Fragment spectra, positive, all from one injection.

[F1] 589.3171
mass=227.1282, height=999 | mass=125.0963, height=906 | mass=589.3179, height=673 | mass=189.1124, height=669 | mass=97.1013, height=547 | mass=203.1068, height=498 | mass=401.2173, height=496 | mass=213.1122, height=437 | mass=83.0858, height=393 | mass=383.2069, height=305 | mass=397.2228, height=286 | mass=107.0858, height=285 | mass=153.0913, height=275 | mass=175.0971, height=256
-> Low-mass fragments fit 107.0858 C8H11+, 97.1013 C7H13+, 83.0858 C6H11+. Ranked ion formulas (unconfirmed): C29H50O10P+ 0.27. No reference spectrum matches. Eluted at 304 s.

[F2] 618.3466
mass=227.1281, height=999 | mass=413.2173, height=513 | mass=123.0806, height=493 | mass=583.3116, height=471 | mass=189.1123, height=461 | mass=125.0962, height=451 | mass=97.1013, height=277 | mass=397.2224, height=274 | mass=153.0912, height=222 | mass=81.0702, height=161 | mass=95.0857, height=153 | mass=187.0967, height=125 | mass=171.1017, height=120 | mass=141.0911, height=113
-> Low-mass fragments fit 97.1013 C7H13+, 95.0857 C7H11+, 81.0702 C6H9+. Ranked ion formulas (unconfirmed): C30H52NO12+ 0.14. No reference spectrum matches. Eluted at 305 s.

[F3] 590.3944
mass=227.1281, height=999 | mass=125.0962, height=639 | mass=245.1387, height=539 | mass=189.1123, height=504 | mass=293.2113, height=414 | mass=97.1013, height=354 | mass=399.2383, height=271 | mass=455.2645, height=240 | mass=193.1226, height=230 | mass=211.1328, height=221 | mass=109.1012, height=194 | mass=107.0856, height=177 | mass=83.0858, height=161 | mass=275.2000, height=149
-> Low-mass fragments fit 109.1012 C8H13+, 107.0856 C8H11+, 97.1013 C7H13+. Formula: undetermined. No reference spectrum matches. Eluted at 306 s.

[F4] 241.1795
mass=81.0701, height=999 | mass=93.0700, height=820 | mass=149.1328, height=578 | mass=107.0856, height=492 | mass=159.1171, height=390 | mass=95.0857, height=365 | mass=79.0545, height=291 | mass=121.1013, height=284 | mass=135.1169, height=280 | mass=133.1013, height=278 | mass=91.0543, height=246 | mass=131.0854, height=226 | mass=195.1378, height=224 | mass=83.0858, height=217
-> Mass differences fit C2H6O to 195.1378. Tentatively the lipid FA 12:2;O ethyl ester (C14H24O3, [M+H]+). Eluted at 306 s.

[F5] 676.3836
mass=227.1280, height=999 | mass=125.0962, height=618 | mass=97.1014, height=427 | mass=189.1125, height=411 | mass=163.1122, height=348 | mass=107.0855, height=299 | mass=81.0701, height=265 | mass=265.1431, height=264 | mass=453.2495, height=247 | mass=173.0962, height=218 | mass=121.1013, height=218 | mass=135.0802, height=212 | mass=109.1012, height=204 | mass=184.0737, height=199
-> Low-mass fragments fit 163.1122 C11H15O+, 107.0855 C8H11+, 97.1014 C7H13+. Formula: undetermined. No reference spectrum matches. Eluted at 306 s.

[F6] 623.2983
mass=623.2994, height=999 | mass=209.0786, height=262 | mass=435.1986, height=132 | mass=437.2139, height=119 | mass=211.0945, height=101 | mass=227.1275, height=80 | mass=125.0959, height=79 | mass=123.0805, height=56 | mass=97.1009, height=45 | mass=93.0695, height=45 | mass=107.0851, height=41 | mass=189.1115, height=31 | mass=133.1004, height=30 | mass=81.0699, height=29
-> Low-mass fragments fit 107.0851 C8H11+, 97.1009 C7H13+, 93.0695 C7H9+. Formula: undetermined. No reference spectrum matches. Eluted at 306 s.

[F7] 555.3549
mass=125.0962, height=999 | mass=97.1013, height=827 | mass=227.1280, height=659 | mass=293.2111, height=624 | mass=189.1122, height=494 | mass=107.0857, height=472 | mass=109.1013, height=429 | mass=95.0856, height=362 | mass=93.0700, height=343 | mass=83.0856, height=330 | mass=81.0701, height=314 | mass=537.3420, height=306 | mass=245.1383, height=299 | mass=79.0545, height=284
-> Ion formula probably C30H51O9+. Eluted at 307 s.

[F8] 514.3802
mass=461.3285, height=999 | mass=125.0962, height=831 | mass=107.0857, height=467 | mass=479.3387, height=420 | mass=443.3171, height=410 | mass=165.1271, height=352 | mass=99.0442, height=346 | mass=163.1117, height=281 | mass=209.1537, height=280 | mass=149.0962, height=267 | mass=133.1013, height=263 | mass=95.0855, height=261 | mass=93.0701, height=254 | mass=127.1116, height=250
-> Low-mass fragments fit 107.0857 C8H11+, 99.0442 C5H7O2+, 95.0855 C7H11+. Formula: undetermined. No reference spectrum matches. Eluted at 307 s.

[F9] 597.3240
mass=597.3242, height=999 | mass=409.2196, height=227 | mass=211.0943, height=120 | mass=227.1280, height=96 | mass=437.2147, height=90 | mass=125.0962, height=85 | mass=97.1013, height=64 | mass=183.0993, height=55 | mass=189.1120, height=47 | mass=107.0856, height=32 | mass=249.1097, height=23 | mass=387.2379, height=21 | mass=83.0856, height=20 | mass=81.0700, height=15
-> Ion formula probably C29H50NaO11+. Eluted at 308 s.

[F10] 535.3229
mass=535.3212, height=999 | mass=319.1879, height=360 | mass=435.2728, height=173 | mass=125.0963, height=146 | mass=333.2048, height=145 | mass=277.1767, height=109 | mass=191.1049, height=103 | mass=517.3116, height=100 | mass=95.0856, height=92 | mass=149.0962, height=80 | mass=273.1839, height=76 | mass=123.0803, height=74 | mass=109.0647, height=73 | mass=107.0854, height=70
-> Mass differences fit H2O to 517.3116. Low-mass fragments fit 107.0854 C8H11+, 95.0856 C7H11+. Ranked ion formulas (unconfirmed): C28H48NaO8+ 0.08. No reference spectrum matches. Eluted at 308 s.

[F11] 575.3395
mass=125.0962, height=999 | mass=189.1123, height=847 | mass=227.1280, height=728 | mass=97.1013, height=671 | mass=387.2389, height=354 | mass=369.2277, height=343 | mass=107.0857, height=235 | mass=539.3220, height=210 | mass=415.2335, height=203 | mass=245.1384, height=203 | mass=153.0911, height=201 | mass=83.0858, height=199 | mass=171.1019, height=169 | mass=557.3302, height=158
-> Mass differences fit H2O to 557.3302. Ion formula probably C29H51O11+. Eluted at 309 s.

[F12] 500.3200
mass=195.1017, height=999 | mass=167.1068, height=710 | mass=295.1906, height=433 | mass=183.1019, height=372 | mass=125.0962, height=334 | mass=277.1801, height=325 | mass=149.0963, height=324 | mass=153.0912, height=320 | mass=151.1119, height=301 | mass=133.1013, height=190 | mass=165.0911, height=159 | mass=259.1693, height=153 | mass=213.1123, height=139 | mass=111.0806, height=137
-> Likely formula C26H42O8 ([M+NH4]+, ion C26H46NO8+). A better scan would help confirm this. Eluted at 309 s.

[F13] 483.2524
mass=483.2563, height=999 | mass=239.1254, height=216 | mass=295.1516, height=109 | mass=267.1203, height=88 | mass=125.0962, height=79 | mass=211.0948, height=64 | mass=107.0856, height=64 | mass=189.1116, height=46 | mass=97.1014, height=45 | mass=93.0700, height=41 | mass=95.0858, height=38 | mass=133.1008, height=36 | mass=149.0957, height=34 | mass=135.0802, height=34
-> Low-mass fragments fit 107.0856 C8H11+, 97.1014 C7H13+, 93.0700 C7H9+. Formula: undetermined. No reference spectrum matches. Eluted at 310 s.

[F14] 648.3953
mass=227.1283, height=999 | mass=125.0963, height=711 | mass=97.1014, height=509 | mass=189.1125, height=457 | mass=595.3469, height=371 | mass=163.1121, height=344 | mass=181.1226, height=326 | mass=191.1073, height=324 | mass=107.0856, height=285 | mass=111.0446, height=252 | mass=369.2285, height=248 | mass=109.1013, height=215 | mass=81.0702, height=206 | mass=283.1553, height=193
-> Likely formula C32H54O12 ([M+NH4]+, ion C32H58NO12+). Eluted at 311 s.

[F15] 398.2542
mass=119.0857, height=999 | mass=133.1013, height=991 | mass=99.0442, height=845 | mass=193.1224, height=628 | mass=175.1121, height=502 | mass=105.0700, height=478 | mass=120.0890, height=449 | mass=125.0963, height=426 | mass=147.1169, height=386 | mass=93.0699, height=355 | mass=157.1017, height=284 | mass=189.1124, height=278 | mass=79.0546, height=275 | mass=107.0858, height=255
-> Ion formula probably C21H36NO6+. Eluted at 311 s.

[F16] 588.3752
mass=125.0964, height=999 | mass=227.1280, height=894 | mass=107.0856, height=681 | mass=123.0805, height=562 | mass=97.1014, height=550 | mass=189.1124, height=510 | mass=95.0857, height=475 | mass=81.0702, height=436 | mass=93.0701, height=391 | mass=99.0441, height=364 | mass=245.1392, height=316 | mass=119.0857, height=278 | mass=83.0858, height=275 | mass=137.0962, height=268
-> Likely formula C30H50O10 ([M+NH4]+, ion C30H54NO10+). A better scan would help confirm this. Eluted at 312 s.

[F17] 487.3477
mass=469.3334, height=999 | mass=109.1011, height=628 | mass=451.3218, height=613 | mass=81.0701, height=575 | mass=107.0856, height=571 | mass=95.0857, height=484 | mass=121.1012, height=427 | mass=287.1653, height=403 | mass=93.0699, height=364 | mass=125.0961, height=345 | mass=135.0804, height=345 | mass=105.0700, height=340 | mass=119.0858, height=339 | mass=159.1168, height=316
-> Low-mass fragments fit 109.1011 C8H13+, 107.0856 C8H11+, 81.0701 C6H9+. Formula: undetermined. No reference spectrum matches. Eluted at 312 s.

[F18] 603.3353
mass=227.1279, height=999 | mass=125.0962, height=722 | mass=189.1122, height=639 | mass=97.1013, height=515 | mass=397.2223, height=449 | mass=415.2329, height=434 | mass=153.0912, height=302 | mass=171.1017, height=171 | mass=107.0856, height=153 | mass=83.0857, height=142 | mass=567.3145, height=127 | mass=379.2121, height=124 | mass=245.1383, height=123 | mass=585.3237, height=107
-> Mass differences fit H2O to 585.3237, 2 H2O to 567.3145. Ion formula probably C30H51O12+. Eluted at 313 s.

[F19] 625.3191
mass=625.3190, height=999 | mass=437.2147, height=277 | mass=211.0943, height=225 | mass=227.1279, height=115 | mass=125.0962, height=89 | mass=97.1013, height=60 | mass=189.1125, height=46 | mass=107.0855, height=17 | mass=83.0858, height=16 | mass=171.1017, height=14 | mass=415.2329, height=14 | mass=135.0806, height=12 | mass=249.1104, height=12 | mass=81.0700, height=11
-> Ion formula probably C30H50NaO12+. Eluted at 313 s.

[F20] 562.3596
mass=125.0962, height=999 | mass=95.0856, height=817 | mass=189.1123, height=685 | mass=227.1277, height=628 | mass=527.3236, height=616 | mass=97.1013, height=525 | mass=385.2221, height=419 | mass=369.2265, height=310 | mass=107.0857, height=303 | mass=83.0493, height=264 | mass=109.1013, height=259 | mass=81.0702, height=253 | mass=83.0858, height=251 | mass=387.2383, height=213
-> Mass differences fit H2O + NH3 to 527.3236. Ion formula probably C28H52NO10+. Eluted at 314 s.

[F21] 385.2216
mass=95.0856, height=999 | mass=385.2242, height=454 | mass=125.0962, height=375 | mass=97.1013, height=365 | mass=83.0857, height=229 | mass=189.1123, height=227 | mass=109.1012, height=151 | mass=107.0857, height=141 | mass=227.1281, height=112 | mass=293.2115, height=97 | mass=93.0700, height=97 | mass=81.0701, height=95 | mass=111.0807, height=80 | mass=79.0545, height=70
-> Ion formula probably C18H34NaO7+. Another ion of the same compound would help confirm this. Eluted at 315 s.

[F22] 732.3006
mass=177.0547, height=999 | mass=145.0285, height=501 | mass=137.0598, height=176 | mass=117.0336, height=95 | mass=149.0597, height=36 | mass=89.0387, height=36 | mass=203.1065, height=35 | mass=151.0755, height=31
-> [M+NH4]+ of C40H42O12; best candidate, uncertain: COc1cc(C=CC(=O)OCC(Cc2ccc(O)c(OC)c2)C(COC(=O)C=Cc2ccc(O)c(OC)c2)Cc2ccc(O)c(OC)c2)ccc1O. Likely class: Dibenzylbutane lignans. Eluted at 315 s.
Ranked candidates for C40H42O12 [M+NH4]+: COc1cc(C=CC(=O)OCC(Cc2ccc(O)c(OC)c2)C(COC(=O)C=Cc2ccc(O)c(OC)c2)Cc2ccc(O)c(OC)c2)ccc1O (0.65); COc1ccc(C=CC(=O)OCC(Cc2ccc(O)c(OC)c2)C(COC(=O)C=Cc2ccc(O)c(OC)c2)Cc2ccc(O)c(OC)c2)cc1O (0.07); other (0.28)

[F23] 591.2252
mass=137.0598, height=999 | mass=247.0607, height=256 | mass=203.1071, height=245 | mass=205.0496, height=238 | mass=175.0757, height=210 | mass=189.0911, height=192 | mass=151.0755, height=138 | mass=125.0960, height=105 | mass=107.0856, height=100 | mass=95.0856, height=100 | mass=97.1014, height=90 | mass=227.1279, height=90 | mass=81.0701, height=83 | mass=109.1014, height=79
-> Low-mass fragments fit 107.0856 C8H11+, 97.1014 C7H13+, 95.0856 C7H11+. Ranked ion formulas (unconfirmed): C33H35O10+ 0.12. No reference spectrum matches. Eluted at 316 s.

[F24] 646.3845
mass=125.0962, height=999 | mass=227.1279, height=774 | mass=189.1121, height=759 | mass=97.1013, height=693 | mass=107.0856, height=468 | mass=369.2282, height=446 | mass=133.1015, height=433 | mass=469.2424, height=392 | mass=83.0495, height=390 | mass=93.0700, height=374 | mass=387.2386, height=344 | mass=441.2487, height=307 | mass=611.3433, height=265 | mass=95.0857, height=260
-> Ion formula probably C32H56NO12+. Another ion of the same compound would help confirm this. Eluted at 317 s.

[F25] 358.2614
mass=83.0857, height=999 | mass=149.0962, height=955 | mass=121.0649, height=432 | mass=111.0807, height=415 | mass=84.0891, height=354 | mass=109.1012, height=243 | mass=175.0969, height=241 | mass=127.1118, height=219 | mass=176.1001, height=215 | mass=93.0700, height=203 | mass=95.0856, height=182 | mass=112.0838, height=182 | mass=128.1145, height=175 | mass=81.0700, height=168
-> Low-mass fragments fit 121.0649 C8H9O+, 111.0807 C7H11O+, 83.0857 C6H11+. Formula: undetermined. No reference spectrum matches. Eluted at 317 s.

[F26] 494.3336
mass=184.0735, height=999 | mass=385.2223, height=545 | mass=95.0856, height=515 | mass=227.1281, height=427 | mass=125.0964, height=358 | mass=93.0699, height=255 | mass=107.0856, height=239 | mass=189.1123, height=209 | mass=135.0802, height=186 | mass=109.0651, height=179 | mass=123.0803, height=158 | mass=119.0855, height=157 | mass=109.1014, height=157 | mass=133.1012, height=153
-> Low-mass fragments fit 107.0856 C8H11+, 95.0856 C7H11+, 93.0699 C7H9+. Formula: undetermined. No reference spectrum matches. Eluted at 318 s.

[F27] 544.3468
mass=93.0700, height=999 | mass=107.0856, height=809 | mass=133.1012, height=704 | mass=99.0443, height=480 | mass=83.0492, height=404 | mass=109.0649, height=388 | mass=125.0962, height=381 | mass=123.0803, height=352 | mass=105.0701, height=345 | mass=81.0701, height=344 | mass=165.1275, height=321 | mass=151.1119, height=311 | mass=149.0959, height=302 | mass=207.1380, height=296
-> Low-mass fragments fit 107.0856 C8H11+, 99.0443 C5H7O2+, 93.0700 C7H9+. Ranked ion formulas (unconfirmed): C32H50NO4S+ 0.47; C28H50NO9+ 0.14. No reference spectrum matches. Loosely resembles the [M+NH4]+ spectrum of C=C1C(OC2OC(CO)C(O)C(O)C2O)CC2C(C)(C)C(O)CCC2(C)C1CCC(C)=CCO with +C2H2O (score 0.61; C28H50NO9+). Eluted at 318 s.

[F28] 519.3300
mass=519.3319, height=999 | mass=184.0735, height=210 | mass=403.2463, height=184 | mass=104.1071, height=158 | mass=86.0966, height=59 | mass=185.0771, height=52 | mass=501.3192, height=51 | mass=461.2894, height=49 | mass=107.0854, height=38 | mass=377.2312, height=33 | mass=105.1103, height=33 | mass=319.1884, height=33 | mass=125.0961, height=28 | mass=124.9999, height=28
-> Mass differences fit H2O to 501.3192. Low-mass fragments fit 107.0854 C8H11+, 104.1071 C5H14NO+, 86.0966 C5H12N+. Possible markers: 104.1071 (choline). Formula: undetermined. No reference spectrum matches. Eluted at 319 s.

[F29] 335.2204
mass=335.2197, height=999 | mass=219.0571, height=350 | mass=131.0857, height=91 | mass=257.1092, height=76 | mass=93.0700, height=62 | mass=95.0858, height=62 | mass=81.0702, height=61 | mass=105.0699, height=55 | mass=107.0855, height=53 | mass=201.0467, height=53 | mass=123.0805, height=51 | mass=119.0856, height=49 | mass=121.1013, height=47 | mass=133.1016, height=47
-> Low-mass fragments fit 131.0857 C10H11+, 95.0858 C7H11+, 93.0700 C7H9+. Formula: undetermined. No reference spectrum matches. Eluted at 320 s.

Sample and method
Organism listed for the study: Homo sapiens
MS platform: Q Exactive
Sample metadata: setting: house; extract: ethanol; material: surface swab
Data set: Homechem LCMS data
Keywords: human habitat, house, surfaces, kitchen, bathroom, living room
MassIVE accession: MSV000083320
